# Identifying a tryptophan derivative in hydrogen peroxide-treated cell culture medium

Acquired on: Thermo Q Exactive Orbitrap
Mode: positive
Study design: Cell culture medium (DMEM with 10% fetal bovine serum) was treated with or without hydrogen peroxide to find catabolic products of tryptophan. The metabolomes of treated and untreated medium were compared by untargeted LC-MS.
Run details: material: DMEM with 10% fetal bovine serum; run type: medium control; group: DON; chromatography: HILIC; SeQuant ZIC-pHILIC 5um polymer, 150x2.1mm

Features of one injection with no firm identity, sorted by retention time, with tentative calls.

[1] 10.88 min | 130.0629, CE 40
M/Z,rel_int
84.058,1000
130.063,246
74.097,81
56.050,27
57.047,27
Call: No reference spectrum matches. No confident formula. Precursor loses CH2O2 to 84.058.

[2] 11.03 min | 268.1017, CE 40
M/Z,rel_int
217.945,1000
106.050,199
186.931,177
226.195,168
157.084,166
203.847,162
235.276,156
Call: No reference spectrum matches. No confident formula. Precursor loses C6H10O5 to 106.050.

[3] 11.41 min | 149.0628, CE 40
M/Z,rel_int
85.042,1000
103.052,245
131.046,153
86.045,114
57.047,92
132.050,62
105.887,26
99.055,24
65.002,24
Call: Best ion formula, uncertain: C5H10NO4+. The selected precursor is its M+1 isotope peak. The spectrum may be mixed.

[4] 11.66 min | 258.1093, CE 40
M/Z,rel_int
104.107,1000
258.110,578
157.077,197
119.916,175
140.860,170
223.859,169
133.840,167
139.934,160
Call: Best ion formula, uncertain: C8H21NO6P+.

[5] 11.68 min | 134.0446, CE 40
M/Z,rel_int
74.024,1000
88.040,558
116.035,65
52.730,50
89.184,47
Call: Aspartic acid, NC(CC(=O)O)C(=O)O; C4H7NO4, [M+H]+. No standard was run. Class: Carboxylic acids and derivatives. Estimated probability 0.97.
Structure candidates for C4H7NO4 [M+H]+, most likely first: Aspartic acid, NC(CC(=O)O)C(=O)O (0.97); none of these (0.03)
Peaks: 74.024 C2H4NO2+; 88.040 C3H6NO2+; 116.035 C4H6NO3+

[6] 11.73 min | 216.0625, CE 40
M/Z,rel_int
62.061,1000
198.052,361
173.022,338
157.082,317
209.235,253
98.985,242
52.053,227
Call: [M+H]+ of C5H14NO6P, probably glycerol-3-phosphoethanolamine, NCCOP(=O)(O)OCC(O)CO. This scan alone may not settle the call. Estimated probability 0.72.
Structure candidates for C5H14NO6P [M+H]+, most likely first: glycerol-3-phosphoethanolamine, NCCOP(=O)(O)OCC(O)CO (0.72); none of these (0.28)
Peaks: 62.061 C2H8NO+; 98.985 H4O4P+; 173.022 C3H10O6P+

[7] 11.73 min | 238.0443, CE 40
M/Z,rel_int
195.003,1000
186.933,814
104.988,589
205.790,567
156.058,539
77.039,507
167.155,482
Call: Best ion formula, uncertain: C5H14NNaO6P+. This scan alone may not settle the call. Much of the strong signal is not assigned to this ion.

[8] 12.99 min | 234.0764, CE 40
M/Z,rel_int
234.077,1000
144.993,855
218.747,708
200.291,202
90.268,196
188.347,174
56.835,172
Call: Composition C7H17NNaO4S+; not identified further. This ion alone may not settle the call.

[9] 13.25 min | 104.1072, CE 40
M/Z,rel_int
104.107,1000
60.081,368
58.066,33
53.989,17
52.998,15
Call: [M]+ of C5H14NO, probably Choline, C[N+](C)(C)CCO. Class: Organonitrogen compounds. This scan alone may not settle the call. Estimated probability 0.87.
Structure candidates for C5H14NO [M]+, most likely first: Choline, C[N+](C)(C)CCO (0.87); none of these (0.13)
Peaks: 58.066 C3H8N+ dimethyliminium; 60.081 C3H10N+ protonated trimethylamine; 104.107 C5H14NO+ precursor

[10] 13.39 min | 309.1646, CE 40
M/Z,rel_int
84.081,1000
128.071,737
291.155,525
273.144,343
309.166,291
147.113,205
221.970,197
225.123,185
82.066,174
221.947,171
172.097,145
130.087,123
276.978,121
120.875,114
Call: Tentatively fructosyl-lysine, NC(CCCCNCC(=O)C(O)C(O)C(O)CO)C(=O)O (C12H24N2O7, [M+H]+). Class: Carboxylic acids and derivatives. Estimated probability 0.66.
Structure candidates for C12H24N2O7 [M+H]+, most likely first: fructosyl-lysine, NC(CCCCNCC(=O)C(O)C(O)C(O)CO)C(=O)O (0.66); none of these (0.34)
Peaks: 82.066 C5H8N+; 84.081 C5H10N+; 128.071 C6H10NO2+; 130.087 C6H12NO2+; 147.113 C6H15N2O2+; 172.097 C8H14NO3+; 291.155 C12H23N2O6+; 309.166 C12H25N2O7+ precursor

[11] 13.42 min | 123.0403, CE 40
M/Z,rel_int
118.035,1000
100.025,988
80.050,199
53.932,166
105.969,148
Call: Likely magnesium adduct ion: MgC4H7N2O+. This scan alone may not settle the call. Estimated probability 0.88.

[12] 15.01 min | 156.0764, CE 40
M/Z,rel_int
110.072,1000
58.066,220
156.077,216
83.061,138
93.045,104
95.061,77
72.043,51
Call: [M+H]+ of C6H9N3O2; probably histidine, NC(Cc1c[nH]cn1)C(=O)O or a near isomer. Class: Carboxylic acids and derivatives. Estimated probability 0.82.
Structure candidates for C6H9N3O2 [M+H]+, most likely first: histidine, NC(Cc1c[nH]cn1)C(=O)O (0.44); none of these (0.56)
Peaks: 58.066 C3H8N+; 83.061 C4H7N2+; 93.045 C5H5N2+; 95.061 C5H7N2+; 110.072 C5H8N3+; 156.077 C6H10N3O2+ precursor

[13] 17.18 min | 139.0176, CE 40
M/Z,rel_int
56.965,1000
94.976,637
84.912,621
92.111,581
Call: Reads as inorganic or metal-containing ion. Estimated probability 0.65.

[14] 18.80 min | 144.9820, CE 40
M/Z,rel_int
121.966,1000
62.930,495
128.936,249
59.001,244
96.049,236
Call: Reads as inorganic or metal-containing ion. Estimated probability 0.65.

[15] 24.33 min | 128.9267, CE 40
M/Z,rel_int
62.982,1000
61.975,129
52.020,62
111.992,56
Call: Reads as inorganic or metal-containing ion. Estimated probability 0.65. The spectrum may be mixed.

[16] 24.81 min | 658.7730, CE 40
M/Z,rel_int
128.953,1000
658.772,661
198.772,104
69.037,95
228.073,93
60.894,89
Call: Reads as inorganic or metal-containing ion. Estimated probability 0.65.

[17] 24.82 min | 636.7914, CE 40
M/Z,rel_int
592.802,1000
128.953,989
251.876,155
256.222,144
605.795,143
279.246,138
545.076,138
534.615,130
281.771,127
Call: Reads as inorganic or metal-containing ion. Estimated probability 0.65.

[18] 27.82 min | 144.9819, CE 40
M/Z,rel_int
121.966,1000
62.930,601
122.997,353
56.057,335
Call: Reads as inorganic or metal-containing ion. Estimated probability 0.65.
